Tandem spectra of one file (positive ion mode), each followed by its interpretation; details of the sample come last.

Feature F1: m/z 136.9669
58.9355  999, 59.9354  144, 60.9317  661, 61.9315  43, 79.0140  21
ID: Likely inorganic or metal-containing ion. It comes off at 0.3 min.

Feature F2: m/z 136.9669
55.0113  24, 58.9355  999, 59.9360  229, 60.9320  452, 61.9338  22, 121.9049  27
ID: Likely inorganic or metal-containing ion. It comes off at 0.3 min.

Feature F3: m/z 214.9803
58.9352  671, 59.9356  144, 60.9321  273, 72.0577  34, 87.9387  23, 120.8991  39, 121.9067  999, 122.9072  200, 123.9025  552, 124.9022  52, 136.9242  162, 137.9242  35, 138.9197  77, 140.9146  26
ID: Likely inorganic or metal-containing ion. It comes off at 0.3 min.

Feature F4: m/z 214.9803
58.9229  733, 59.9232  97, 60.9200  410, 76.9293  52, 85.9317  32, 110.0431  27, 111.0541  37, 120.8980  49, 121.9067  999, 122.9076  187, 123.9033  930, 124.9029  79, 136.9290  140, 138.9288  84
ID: Likely inorganic or metal-containing ion. It comes off at 0.3 min.

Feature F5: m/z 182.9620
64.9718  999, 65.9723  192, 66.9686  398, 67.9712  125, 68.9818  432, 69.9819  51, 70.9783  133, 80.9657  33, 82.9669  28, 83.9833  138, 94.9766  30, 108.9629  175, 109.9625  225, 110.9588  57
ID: Likely inorganic or metal-containing ion. It comes off at 0.3 min.

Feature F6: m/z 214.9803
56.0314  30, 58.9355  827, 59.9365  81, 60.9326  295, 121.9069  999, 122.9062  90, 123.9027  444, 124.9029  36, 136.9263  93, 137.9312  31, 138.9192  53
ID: Likely inorganic or metal-containing ion. It comes off at 0.3 min.

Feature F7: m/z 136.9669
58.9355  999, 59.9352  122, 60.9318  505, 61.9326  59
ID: Likely inorganic or metal-containing ion. It comes off at 0.3 min.

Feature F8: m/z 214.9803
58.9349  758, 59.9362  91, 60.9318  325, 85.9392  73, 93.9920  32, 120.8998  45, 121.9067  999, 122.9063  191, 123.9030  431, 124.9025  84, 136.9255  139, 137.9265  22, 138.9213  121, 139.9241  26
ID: Likely inorganic or metal-containing ion. It comes off at 0.3 min.

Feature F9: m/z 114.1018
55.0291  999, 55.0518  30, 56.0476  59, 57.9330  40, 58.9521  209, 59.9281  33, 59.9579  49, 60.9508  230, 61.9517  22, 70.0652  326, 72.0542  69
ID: Ion C5H12N3+, likely [M+H]+ of C5H11N3; structure open. It comes off at 0.3 min.
Structure candidates for C5H11N3 [M+H]+, most likely first: 14% N-(methylideneamino)-N'-propylmethanimidamide, C=NNC=NCCC; 11% N-(aminomethylidene)-N'-propan-2-ylmethanimidamide, CC(C)N=CN=CN; 6% 2-hydrazinylidene-N-propylethanimine, CCCN=CC=NN; 69% something else
Peaks: 55.0291 C2H3N2+ (loss of C3H9N); 70.0652 C4H8N+ (loss of CH4N2)

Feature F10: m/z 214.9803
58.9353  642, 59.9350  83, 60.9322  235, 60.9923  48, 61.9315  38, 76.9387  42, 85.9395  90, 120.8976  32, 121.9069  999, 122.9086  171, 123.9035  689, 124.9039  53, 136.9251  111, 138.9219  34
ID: Likely inorganic or metal-containing ion. It comes off at 0.3 min.

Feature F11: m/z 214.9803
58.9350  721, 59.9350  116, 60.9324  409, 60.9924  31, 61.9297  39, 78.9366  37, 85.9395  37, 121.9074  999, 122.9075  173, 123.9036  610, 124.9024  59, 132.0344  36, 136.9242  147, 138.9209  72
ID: Likely inorganic or metal-containing ion. It comes off at 0.3 min.

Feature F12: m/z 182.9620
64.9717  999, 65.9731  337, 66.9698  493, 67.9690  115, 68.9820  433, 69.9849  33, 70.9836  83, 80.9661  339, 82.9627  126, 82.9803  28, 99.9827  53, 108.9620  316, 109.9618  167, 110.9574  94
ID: Likely inorganic or metal-containing ion. It comes off at 0.2 min.

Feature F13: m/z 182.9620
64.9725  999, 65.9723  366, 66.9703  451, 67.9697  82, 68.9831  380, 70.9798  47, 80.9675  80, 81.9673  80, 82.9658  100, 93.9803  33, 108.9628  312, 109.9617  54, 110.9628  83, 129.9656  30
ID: Likely inorganic or metal-containing ion. It comes off at 0.2 min.

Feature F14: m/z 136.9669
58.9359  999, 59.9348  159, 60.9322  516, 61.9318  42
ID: Likely inorganic or metal-containing ion. It comes off at 0.3 min.

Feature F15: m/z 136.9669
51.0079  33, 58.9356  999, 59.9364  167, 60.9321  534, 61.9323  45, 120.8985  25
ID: Likely inorganic or metal-containing ion. It comes off at 0.3 min.

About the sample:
Study organism: Marine sponges, algae and tunicates
Study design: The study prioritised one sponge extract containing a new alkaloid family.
Method: UPLC-QTOF MS/MS, Agilent 6545
Extract: n-BuOH partition of EtOH extract
Material: marine sponge n-BuOH extract
Project: Marine Specimens Lab
MassIVE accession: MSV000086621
